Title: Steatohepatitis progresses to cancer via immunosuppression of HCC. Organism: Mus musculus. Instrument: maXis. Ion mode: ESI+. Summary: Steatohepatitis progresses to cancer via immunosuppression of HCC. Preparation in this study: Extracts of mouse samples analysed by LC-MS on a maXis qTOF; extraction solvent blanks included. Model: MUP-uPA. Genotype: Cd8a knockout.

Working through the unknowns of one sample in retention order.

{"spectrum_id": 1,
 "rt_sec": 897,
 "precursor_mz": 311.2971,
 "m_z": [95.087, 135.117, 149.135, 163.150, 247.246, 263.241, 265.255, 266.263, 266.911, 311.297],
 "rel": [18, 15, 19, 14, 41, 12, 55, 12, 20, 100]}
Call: Likely formula C20H38O2 ([M+H]+, ion C20H39O2+).
Peaks:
  95.087 C7H11+
  135.117 C10H15+
  149.135 C11H17+
  163.150 C12H19+
  247.246 C18H31+
  263.241 C18H31O+
  265.255 C18H33O+
  311.297 C20H39O2+ (precursor)

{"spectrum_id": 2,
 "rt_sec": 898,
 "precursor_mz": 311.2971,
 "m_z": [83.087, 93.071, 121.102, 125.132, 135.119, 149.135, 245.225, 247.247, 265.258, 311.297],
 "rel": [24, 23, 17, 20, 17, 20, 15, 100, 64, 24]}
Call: Tentative composition C20H39O2+.
Peaks:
  83.087 C6H11+
  93.071 C7H9+
  121.102 C9H13+
  125.132 C9H17+
  135.119 C10H15+
  149.135 C11H17+
  245.225 C18H29+
  311.297 C20H39O2+ (precursor)

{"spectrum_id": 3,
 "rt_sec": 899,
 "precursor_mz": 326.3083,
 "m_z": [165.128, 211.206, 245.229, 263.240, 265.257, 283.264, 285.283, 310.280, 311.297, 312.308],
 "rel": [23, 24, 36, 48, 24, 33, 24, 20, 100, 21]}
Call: Tentative composition C20H40NO2+.
